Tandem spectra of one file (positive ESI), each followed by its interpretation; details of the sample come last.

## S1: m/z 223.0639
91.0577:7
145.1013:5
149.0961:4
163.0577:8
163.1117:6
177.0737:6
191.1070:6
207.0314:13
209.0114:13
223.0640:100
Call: Unassigned. Elutes at 489 s.

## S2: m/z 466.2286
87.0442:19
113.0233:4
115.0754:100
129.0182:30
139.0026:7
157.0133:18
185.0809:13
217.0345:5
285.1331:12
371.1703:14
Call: Fragments with one fitting formula: 157.0133 C6H5O5+, 129.0182 C5H5O4+, 115.0754 C6H11O2+, 87.0442 C4H7O2+. Elutes at 489 s.

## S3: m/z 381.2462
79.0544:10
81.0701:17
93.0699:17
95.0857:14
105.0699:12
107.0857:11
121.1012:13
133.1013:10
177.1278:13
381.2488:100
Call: Fragments with one fitting formula: 133.1013 C10H13+, 121.1012 C9H13+, 107.0857 C8H11+, 105.0699 C8H9+, 95.0857 C7H11+, 93.0699 C7H9+, 81.0701 C6H9+, 79.0544 C6H7+. Elutes at 492 s.

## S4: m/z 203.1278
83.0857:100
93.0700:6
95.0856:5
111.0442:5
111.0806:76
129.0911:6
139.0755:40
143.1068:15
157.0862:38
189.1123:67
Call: Fragments with one fitting formula: 157.0862 C8H13O3+, 143.1068 C8H15O2+, 129.0911 C7H13O2+, 111.0806 C7H11O+, 83.0857 C6H11+. Elutes at 493 s.

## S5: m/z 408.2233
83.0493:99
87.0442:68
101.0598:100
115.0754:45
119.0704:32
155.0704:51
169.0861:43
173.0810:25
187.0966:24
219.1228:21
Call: Fragments with one fitting formula: 173.0810 C8H13O4+, 155.0704 C8H11O3+, 119.0704 C5H11O3+, 115.0754 C6H11O2+, 101.0598 C5H9O2+, 87.0442 C4H7O2+, 83.0493 C5H7O+. Elutes at 493 s.

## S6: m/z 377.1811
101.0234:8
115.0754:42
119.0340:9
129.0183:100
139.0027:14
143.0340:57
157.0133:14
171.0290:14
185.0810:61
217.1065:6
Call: Fragments with one fitting formula: 171.0290 C7H7O5+, 157.0133 C6H5O5+, 143.0340 C6H7O4+, 129.0183 C5H5O4+, 119.0340 C4H7O4+, 115.0754 C6H11O2+, 101.0234 C4H5O3+. Elutes at 494 s.

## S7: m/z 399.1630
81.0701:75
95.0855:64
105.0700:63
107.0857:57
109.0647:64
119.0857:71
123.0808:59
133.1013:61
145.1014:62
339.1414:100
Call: Fragments with one fitting formula: 145.1014 C11H13+, 133.1013 C10H13+, 123.0808 C8H11O+, 119.0857 C9H11+, 109.0647 C7H9O+, 107.0857 C8H11+, 105.0700 C8H9+, 95.0855 C7H11+, 81.0701 C6H9+. Elutes at 495 s.

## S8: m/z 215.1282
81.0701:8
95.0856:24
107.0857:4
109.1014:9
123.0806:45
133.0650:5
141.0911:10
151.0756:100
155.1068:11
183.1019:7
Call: Fragments with one fitting formula: 155.1068 C9H15O2+, 141.0911 C8H13O2+, 123.0806 C8H11O+, 109.1014 C8H13+, 95.0856 C7H11+, 81.0701 C6H9+. Elutes at 503 s.

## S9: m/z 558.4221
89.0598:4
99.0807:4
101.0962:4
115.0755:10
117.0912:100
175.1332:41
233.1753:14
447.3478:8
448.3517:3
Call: Fragments with one fitting formula: 117.0912 C6H13O2+, 115.0755 C6H11O2+. Elutes at 505 s.

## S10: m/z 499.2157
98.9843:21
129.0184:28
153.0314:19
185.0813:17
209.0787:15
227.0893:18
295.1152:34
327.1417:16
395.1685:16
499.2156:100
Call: Fragments with one fitting formula: 129.0184 C5H5O4+. Elutes at 505 s.

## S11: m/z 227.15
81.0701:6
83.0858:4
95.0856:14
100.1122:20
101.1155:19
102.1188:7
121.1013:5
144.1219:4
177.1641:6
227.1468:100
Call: Fragments with one fitting formula: 100.1122 C6H14N+, 95.0856 C7H11+. Elutes at 508 s.

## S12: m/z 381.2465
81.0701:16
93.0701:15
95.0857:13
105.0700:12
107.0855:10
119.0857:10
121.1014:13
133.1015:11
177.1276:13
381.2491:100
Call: Fragments with one fitting formula: 133.1015 C10H13+, 121.1014 C9H13+, 119.0857 C9H11+, 107.0855 C8H11+, 105.0700 C8H9+, 95.0857 C7H11+, 93.0701 C7H9+, 81.0701 C6H9+. Elutes at 512 s.

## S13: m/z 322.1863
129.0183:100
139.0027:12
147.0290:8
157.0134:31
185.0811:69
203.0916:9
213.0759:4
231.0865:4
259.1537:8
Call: Fragments with one fitting formula: 147.0290 C5H7O5+. Elutes at 514 s.

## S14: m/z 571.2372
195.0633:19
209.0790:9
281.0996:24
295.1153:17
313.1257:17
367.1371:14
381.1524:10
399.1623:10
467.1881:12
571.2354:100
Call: No annotation. Elutes at 518 s.

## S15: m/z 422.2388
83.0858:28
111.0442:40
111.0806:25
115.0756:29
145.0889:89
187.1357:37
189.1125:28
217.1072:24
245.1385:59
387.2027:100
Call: Fragments with one fitting formula: 115.0756 C6H11O2+, 111.0806 C7H11O+, 111.0442 C6H7O2+, 83.0858 C6H11+. Elutes at 520 s.

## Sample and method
Source given for the study: environmental samples
Acquired on: Q Exactive
Preparation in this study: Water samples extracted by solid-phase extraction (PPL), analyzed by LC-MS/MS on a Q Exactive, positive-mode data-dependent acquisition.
Setting: coral reef, Moorea
Material: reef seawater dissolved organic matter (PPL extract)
Extract: solid-phase extraction (PPL)
Title: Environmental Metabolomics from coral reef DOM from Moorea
